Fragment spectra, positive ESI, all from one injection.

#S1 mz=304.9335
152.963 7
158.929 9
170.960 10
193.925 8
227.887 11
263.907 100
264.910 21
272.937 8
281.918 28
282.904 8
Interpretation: Reads as inorganic or metal-containing ion. This scan alone may not settle the call. (p = 0.78). RT = 1.6 min

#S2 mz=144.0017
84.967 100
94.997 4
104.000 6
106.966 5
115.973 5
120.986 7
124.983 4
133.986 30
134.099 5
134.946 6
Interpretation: Reads as inorganic or metal-containing ion. (p = 0.80). RT = 1.6 min

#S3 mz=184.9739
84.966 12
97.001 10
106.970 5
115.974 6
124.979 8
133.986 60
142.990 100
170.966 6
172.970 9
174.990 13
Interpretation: Reads as inorganic or metal-containing ion. (p = 0.80). RT = 1.6 min

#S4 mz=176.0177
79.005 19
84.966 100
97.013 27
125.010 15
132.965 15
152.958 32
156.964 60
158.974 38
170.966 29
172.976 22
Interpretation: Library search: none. Formula: undetermined. RT = 1.6 min

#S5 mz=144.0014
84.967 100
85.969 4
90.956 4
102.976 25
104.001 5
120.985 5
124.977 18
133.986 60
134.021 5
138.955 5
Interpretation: Reads as inorganic or metal-containing ion. (p = 0.80). RT = 1.6 min

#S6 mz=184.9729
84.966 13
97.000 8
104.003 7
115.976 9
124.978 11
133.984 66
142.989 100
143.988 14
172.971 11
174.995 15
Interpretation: Reads as inorganic or metal-containing ion. (p = 0.80). RT = 1.6 min

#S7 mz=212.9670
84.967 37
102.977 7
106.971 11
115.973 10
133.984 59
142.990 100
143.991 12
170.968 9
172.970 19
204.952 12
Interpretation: Reads as inorganic or metal-containing ion. (p = 0.80). RT = 1.6 min

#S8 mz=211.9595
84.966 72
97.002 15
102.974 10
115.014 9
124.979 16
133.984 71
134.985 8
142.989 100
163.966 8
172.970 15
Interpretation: Reads as inorganic or metal-containing ion. (p = 0.80). RT = 1.7 min

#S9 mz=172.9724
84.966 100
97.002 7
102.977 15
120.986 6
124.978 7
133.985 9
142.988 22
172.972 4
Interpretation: Reads as inorganic or metal-containing ion. (p = 0.80). RT = 1.7 min

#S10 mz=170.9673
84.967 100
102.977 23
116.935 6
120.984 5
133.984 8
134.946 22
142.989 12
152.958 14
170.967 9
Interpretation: Reads as inorganic or metal-containing ion. (p = 0.80). RT = 1.7 min

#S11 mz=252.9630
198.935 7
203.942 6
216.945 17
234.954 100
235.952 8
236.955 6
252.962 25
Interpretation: Reads as inorganic or metal-containing ion. (p = 0.80). RT = 1.7 min

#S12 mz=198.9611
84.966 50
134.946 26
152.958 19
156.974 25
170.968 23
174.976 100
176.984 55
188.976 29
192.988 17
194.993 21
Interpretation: Reads as inorganic or metal-containing ion. This scan alone may not settle the call. (p = 0.72). RT = 1.7 min

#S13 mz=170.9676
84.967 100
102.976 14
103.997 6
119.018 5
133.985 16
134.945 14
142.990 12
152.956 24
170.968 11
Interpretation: Reads as inorganic or metal-containing ion. (p = 0.80). RT = 1.7 min

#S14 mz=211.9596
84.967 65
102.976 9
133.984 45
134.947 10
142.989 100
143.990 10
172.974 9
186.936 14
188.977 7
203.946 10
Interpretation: Reads as inorganic or metal-containing ion. (p = 0.80). RT = 1.7 min

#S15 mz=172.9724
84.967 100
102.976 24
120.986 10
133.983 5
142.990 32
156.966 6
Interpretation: Reads as inorganic or metal-containing ion. (p = 0.80). RT = 1.7 min

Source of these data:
Sample origin: Mus musculus
Instrument: impact
Study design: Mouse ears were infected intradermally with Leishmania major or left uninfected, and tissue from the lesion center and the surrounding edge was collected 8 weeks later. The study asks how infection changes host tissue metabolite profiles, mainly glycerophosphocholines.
Extract: organic (dichloromethane:methanol 3:1)
Treatment: Leishmania major infection
Time: 8 weeks post-infection
Material: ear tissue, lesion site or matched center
Project: Leishmania major ear infection Apr 2017
